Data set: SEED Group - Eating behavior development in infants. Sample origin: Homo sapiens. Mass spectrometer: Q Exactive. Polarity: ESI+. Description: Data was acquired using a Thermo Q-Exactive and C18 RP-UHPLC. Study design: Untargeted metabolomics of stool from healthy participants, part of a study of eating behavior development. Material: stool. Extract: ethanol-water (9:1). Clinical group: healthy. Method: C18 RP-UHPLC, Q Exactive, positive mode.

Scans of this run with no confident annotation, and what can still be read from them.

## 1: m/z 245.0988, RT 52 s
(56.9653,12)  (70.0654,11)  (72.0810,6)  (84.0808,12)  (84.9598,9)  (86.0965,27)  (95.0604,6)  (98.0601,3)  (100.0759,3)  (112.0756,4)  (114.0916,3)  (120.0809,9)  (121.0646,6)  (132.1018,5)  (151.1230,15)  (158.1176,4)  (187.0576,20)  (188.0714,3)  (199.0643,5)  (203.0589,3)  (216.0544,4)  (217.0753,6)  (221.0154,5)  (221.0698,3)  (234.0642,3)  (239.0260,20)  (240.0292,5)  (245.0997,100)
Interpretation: No annotation.

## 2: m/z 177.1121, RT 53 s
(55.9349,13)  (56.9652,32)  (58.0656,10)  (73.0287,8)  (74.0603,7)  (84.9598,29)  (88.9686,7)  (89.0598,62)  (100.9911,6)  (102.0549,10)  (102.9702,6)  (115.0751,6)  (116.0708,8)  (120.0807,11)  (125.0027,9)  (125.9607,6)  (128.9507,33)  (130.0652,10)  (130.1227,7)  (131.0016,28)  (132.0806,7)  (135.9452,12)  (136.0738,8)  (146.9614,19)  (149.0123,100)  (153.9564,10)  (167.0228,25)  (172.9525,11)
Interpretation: Possibly a dimer of the ion at 89.0598. Small ions: 132.0806 C9H10N+, 130.0652 C9H8N+, 120.0807 C8H10N+, 116.0708 C5H10NO2+, 102.0549 C4H8NO2+, 89.0598 C4H9O2+, 73.0287 C3H5O2+, 58.0656 C3H8N+. Often a marker: 89.0598 (polyethylene glycol unit); isomers are possible.

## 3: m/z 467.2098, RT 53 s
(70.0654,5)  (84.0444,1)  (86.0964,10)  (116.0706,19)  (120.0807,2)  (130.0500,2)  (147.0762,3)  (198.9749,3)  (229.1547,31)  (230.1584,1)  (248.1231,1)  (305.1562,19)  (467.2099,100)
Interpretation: Losses from the precursor: C6H10O5 to 305.1562. Small ions: 147.0762 C5H11N2O3+, 130.0500 C5H8NO3+, 120.0807 C8H10N+, 116.0706 C5H10NO2+, 86.0964 C5H12N+, 70.0654 C4H8N+. Often a marker: 86.0964 (leucine or isoleucine immonium), 70.0654 (proline immonium); isomers are possible. Tentative formulas, best first: C25H31N4O3S+ 0.15.

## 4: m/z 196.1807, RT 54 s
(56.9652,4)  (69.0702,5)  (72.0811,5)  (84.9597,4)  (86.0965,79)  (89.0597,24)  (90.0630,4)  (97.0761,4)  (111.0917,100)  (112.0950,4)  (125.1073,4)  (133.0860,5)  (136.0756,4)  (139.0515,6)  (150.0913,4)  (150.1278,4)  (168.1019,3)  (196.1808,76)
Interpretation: Best ion formula, uncertain: C11H22N3+.
Annotated peaks: 196.1808 C11H22N3+ precursor; 111.0917 C6H11N2+ loss of C5H11N; 97.0761 C5H9N2+ loss of C6H13N; 86.0965 C5H12N+ loss of C6H10N2; 72.0811 C4H10N+ loss of C7H12N2; 69.0702 C5H9+ loss of C6H13N3
Possible structures for C11H21N3 [M+H]+ (probability): di(piperidin-1-yl)methanimine, N=C(N1CCCCC1)N1CCCCC1 23%; none of these 77%

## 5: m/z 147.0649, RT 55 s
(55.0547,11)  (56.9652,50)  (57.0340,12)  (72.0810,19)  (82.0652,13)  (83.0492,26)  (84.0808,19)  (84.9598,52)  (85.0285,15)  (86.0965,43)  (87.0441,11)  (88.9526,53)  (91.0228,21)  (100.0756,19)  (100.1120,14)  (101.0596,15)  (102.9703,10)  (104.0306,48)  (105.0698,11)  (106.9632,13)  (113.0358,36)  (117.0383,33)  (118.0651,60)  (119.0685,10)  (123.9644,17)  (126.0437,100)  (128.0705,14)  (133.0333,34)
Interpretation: Losses from the precursor: CH2O2 to 101.0596, C2H4O2 to 87.0441, CH2O2 + H2O to 83.0492. Small ions: 101.0596 C5H9O2+, 87.0441 C4H7O2+, 85.0285 C4H5O2+, 84.0808 C5H10N+, 83.0492 C5H7O+, 82.0652 C5H8N+, 57.0340 C3H5O+, 55.0547 C4H7+. Often a marker: 84.0808 (lysine or pipecolate immonium); isomers are possible.

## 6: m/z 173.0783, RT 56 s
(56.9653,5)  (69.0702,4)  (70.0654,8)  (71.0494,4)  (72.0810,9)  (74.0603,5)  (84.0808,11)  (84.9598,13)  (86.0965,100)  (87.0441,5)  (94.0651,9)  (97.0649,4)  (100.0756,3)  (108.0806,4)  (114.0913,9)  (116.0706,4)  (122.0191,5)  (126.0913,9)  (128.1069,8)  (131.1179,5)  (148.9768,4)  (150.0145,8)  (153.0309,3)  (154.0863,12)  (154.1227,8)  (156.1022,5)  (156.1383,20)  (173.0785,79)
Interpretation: Small ions: 94.0651 C6H8N+, 70.0654 C4H8N+.

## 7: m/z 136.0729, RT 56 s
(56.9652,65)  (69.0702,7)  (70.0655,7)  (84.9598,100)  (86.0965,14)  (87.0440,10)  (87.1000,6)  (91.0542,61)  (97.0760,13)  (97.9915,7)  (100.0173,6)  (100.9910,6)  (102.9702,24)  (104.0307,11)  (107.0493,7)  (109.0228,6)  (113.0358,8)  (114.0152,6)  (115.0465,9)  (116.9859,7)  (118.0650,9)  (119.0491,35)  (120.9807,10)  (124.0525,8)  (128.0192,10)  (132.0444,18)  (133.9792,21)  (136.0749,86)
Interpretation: Small ions: 70.0655 C4H8N+, 69.0702 C5H9+.

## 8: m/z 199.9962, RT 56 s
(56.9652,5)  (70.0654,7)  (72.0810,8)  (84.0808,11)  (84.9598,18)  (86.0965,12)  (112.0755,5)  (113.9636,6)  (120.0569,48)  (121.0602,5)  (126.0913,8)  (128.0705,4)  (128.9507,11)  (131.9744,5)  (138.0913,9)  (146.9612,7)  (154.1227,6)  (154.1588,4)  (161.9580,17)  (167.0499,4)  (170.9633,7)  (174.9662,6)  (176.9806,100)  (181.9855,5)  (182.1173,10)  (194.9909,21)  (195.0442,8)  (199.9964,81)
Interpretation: Reads as iron adduct ion (FeC2H9N4O2Na+).

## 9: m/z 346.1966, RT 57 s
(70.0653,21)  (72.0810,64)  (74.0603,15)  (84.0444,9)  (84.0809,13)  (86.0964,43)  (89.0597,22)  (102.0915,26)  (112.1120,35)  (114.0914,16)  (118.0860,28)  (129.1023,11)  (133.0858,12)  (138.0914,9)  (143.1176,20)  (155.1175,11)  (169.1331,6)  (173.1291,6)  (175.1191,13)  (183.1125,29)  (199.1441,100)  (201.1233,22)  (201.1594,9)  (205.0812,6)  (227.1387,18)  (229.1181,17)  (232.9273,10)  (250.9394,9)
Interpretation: Ion C15H28N3O6+, likely [M+H]+ of C15H27N3O6; structure open.
Annotated peaks: 229.1181 C10H17N2O4+ loss of C5H11NO2; 227.1387 C11H19N2O3+ loss of C4H9NO3; 205.0812 C7H13N2O5+ loss of C8H15NO; 201.1594 C10H21N2O2+ loss of C5H7NO4; 201.1233 C9H17N2O3+ loss of C6H11NO3; 199.1441 C10H19N2O2+ loss of C5H9NO4; 183.1125 C9H15N2O2+ loss of C6H13NO4; 173.1291 C8H17N2O2+ loss of C7H11NO4; 169.1331 C9H17N2O+ loss of C6H11NO5; 155.1175 C8H15N2O+ loss of C7H13NO5; 143.1176 C7H15N2O+; 138.0914 C8H12NO+; 129.1023 C6H13N2O+; 118.0860 C5H12NO2+; 114.0914 C6H12NO+; 112.1120 C7H14N+; 102.0915 C5H12NO+; 89.0597 C4H9O2+; 86.0964 C5H12N+; 84.0809 C5H10N+; 84.0444 C4H6NO+; 74.0603 C3H8NO+; 72.0810 C4H10N+; 70.0653 C4H8N+
Possible structures for C15H27N3O6 [M+H]+ (probability): Leu-Asp-Val, CC(C)CC(N)C(=O)NC(CC(=O)O)C(=O)NC(C(=O)O)C(C)C 14%; Glu-Val-Val, CC(C)C(NC(=O)C(NC(=O)C(N)CCC(=O)O)C(C)C)C(=O)O 8%; Asp-Leu-Val, CC(C)CC(NC(=O)C(N)CC(=O)O)C(=O)NC(C(=O)O)C(C)C 8%; Ile-Asp-Val, CCC(C)C(N)C(=O)NC(CC(=O)O)C(=O)NC(C(=O)O)C(C)C 8%; Asp-Ile-Val, CCC(C)C(NC(=O)C(N)CC(=O)O)C(=O)NC(C(=O)O)C(C)C 7%; none of these 55%

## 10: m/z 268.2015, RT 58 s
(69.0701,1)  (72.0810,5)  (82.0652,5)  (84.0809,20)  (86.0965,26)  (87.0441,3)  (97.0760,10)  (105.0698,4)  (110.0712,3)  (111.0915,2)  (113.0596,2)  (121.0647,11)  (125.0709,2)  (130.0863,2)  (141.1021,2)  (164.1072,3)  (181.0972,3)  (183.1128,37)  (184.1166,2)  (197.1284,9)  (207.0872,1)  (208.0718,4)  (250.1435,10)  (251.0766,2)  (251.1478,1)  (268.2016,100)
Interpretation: Ion C14H26N3O2+, likely [M+NH4]+ of C14H22N2O2; structure open. A better scan would help confirm this.
Annotated peaks: 268.2016 C14H26N3O2+ precursor; 197.1284 C10H17N2O2+ loss of C4H9N; 183.1128 C9H15N2O2+ loss of C5H11N; 181.0972 C9H13N2O2+ loss of C5H13N; 164.1072 C10H14NO+ loss of C4H12N2O; 141.1021 C7H13N2O+ loss of C7H13NO; 130.0863 C6H12NO2+ loss of C8H14N2; 125.0709 C6H9N2O+ loss of C8H17NO; 121.0647 C8H9O+ loss of C6H17N3O; 113.0596 C6H9O2+ loss of C8H17N3; 111.0915 C6H11N2+ loss of C8H15NO2; 110.0712 C5H8N3+ loss of C9H18O2; 105.0698 C8H9+ loss of C6H17N3O2; 97.0760 C5H9N2+ loss of C9H17NO2; 87.0441 C4H7O2+ loss of C10H19N3; 86.0965 C5H12N+ loss of C9H14N2O2; 84.0809 C5H10N+ loss of C9H16N2O2; 82.0652 C5H8N+ loss of C9H18N2O2; 72.0810 C4H10N+ loss of C10H16N2O2
Possible structures for C14H22N2O2 [M+NH4]+ (probability): CC(=O)NCCCCCNCc1ccccc1O 24%; none of these 76%

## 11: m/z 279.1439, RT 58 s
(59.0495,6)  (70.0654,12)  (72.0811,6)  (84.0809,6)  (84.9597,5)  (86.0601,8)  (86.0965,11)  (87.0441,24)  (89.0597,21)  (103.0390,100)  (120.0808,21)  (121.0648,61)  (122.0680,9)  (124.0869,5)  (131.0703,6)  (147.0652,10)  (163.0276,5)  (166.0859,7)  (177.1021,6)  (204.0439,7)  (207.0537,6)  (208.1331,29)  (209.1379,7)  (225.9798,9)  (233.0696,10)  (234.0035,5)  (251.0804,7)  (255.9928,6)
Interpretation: Small ions: 131.0703 C6H11O3+, 124.0869 C6H10N3+, 120.0808 C8H10N+, 103.0390 C4H7O3+, 89.0597 C4H9O2+, 87.0441 C4H7O2+, 86.0965 C5H12N+, 86.0601 C4H8NO+, 84.0809 C5H10N+, 72.0811 C4H10N+, 70.0654 C4H8N+, 59.0495 C3H7O+. Often a marker: 120.0808 (phenylalanine immonium), 89.0597 (polyethylene glycol unit); isomers are possible.

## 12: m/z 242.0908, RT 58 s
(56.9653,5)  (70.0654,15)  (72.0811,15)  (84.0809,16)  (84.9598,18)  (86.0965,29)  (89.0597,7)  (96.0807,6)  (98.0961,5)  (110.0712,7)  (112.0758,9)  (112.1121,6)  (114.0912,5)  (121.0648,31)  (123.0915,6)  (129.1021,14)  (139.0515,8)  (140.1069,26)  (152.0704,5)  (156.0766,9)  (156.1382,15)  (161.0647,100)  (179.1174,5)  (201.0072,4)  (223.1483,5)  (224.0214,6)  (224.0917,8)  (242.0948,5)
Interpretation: Small ions: 123.0915 C7H11N2+, 121.0648 C8H9O+, 112.0758 C6H10NO+, 110.0712 C5H8N3+, 96.0807 C6H10N+, 89.0597 C4H9O2+, 86.0965 C5H12N+, 84.0809 C5H10N+, 72.0811 C4H10N+, 70.0654 C4H8N+. Often a marker: 86.0965 (leucine or isoleucine immonium), 84.0809 (lysine or pipecolate immonium), 70.0654 (proline immonium); isomers are possible.

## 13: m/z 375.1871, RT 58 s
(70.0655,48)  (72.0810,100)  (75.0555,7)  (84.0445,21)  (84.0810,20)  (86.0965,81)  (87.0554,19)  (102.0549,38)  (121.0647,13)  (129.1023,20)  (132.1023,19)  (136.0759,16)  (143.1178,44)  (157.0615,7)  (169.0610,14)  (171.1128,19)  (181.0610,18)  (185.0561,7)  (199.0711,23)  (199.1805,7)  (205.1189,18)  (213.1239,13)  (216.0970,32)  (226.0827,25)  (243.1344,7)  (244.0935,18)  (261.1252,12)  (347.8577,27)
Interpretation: Ion C15H27N4O7+, likely [M+H]+ of C15H26N4O7; structure open. A better scan would help confirm this.
Annotated peaks: 244.0935 C9H14N3O5+ loss of C6H13NO2; 243.1344 C11H19N2O4+ loss of C4H8N2O3; 226.0827 C9H12N3O4+ loss of C6H15NO3; 216.0970 C8H14N3O4+ loss of C7H13NO3; 213.1239 C10H17N2O3+ loss of C5H10N2O4; 205.1189 C8H17N2O4+ loss of C7H10N2O3; 199.1805 C11H23N2O+ loss of C4H4N2O6; 199.0711 C8H11N2O4+ loss of C7H16N2O3; 185.0561 C7H9N2O4+ loss of C8H18N2O3; 181.0610 C8H9N2O3+ loss of C7H18N2O4; 171.1128 C8H15N2O2+; 169.0610 C7H9N2O3+; 157.0615 C6H9N2O3+; 143.1178 C7H15N2O+; 136.0759 C8H10NO+; 132.1023 C6H14NO2+; 129.1023 C6H13N2O+; 121.0647 C8H9O+; 102.0549 C4H8NO2+; 87.0554 C3H7N2O+; 86.0965 C5H12N+; 84.0810 C5H10N+; 84.0445 C4H6NO+; 75.0555 C2H7N2O+; 72.0810 C4H10N+; 70.0655 C4H8N+

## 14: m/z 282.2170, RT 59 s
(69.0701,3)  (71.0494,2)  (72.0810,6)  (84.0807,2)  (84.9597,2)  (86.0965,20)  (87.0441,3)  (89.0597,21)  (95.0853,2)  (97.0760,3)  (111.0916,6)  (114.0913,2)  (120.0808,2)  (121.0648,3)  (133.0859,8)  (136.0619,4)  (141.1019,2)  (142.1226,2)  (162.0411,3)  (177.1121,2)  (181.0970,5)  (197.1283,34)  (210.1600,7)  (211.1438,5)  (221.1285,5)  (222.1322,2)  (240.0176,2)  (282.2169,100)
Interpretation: Ion C15H28N3O2+, likely [M+H]+ of C15H27N3O2; structure open. A better scan would help confirm this.
Annotated peaks: 282.2169 C15H28N3O2+ precursor; 211.1438 C11H19N2O2+ loss of C4H9N; 210.1600 C11H20N3O+ loss of C4H8O; 197.1283 C10H17N2O2+ loss of C5H11N; 181.0970 C9H13N2O2+ loss of C6H15N; 142.1226 C8H16NO+ loss of C7H12N2O; 141.1019 C7H13N2O+ loss of C8H15NO; 121.0648 C8H9O+ loss of C7H19N3O; 120.0808 C8H10N+ loss of C7H18N2O2; 114.0913 C6H12NO+ loss of C9H16N2O; 111.0916 C6H11N2+ loss of C9H17NO2; 97.0760 C5H9N2+ loss of C10H19NO2; 95.0853 C7H11+ loss of C8H17N3O2; 87.0441 C4H7O2+ loss of C11H21N3; 86.0965 C5H12N+ loss of C10H16N2O2; 84.0807 C5H10N+ loss of C10H18N2O2; 72.0810 C4H10N+; 71.0494 C4H7O+; 69.0701 C5H9+

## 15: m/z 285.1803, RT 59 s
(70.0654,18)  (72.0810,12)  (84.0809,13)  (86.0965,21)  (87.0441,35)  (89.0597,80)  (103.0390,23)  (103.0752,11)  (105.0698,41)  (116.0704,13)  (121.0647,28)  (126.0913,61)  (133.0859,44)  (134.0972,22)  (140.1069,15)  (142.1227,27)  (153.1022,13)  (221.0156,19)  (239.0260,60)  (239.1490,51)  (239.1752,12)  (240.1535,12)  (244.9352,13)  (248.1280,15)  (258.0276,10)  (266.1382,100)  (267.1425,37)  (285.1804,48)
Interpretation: Ion C14H25N2O4+, likely [M+H]+ of C14H24N2O4; structure open. A better scan would help confirm this.
Annotated peaks: 285.1804 C14H25N2O4+ precursor; 239.1752 C13H23N2O2+ loss of CH2O2; 153.1022 C8H13N2O+ loss of C6H12O3; 142.1227 C8H16NO+ loss of C6H9NO3; 140.1069 C8H14NO+ loss of C6H11NO3; 134.0972 C9H12N+ loss of C5H13NO4; 126.0913 C7H12NO+ loss of C7H13NO3; 121.0647 C8H9O+ loss of C6H16N2O3; 116.0704 C5H10NO2+ loss of C9H15NO2; 105.0698 C8H9+ loss of C6H16N2O4; 103.0752 C5H11O2+ loss of C9H14N2O2; 103.0390 C4H7O3+ loss of C10H18N2O; 87.0441 C4H7O2+ loss of C10H18N2O2; 86.0965 C5H12N+ loss of C9H13NO4; 84.0809 C5H10N+; 72.0810 C4H10N+; 70.0654 C4H8N+

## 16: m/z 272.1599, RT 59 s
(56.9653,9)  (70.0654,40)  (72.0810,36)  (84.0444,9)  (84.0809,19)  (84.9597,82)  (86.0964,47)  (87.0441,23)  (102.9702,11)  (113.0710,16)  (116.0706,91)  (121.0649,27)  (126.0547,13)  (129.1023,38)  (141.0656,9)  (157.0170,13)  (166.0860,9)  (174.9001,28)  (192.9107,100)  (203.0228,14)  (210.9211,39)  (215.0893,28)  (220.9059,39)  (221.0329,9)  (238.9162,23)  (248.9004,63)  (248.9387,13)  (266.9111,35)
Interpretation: Composition C12H22N3O4+; not identified further. A better scan would help confirm this. Some main peaks are unassigned, so the spectrum may be mixed.

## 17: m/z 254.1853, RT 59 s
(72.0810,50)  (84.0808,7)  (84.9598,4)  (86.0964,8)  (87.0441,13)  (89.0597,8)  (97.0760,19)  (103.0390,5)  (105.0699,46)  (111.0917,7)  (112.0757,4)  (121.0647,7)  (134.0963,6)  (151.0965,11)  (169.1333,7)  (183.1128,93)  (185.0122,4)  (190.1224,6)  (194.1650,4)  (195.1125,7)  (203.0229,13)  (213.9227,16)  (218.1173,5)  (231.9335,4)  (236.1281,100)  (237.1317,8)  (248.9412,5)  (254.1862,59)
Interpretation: Small ions: 134.0963 C9H12N+, 121.0647 C8H9O+, 111.0917 C6H11N2+, 105.0699 C8H9+, 97.0760 C5H9N2+, 89.0597 C4H9O2+, 87.0441 C4H7O2+, 86.0964 C5H12N+, 84.0808 C5H10N+, 72.0810 C4H10N+.

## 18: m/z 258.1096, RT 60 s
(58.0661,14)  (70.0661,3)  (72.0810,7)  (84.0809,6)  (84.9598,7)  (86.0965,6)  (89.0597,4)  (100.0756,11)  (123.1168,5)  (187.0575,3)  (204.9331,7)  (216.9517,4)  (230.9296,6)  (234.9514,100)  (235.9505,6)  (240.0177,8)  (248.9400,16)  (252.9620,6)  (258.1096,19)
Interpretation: Best ion formula, uncertain: C13H17NNaO3+. Another ion of the same compound would help confirm this. Some main peaks are unassigned, so the spectrum may be mixed.

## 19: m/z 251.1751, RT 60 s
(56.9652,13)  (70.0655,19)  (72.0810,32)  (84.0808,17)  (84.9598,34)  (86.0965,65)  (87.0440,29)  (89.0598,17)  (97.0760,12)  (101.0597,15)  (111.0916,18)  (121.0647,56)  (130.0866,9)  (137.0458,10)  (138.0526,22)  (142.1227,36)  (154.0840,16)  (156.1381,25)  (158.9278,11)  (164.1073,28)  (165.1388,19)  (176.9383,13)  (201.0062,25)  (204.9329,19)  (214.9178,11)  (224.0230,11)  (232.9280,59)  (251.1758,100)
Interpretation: Best ion formula, uncertain: C14H23N2O2+. Another ion of the same compound would help confirm this.
Annotated peaks: 251.1758 C14H23N2O2+ precursor; 165.1388 C10H17N2+ loss of C4H6O2; 164.1073 C10H14NO+ loss of C4H9NO; 156.1381 C9H18NO+ loss of C5H5NO; 142.1227 C8H16NO+ loss of C6H7NO; 130.0866 C6H12NO2+ loss of C8H11N; 121.0647 C8H9O+ loss of C6H14N2O; 111.0916 C6H11N2+ loss of C8H12O2; 101.0597 C5H9O2+ loss of C9H14N2; 97.0760 C5H9N2+ loss of C9H14O2; 87.0440 C4H7O2+ loss of C10H16N2; 86.0965 C5H12N+ loss of C9H11NO2; 84.0808 C5H10N+ loss of C9H13NO2; 72.0810 C4H10N+ loss of C10H13NO2; 70.0655 C4H8N+ loss of C10H15NO2
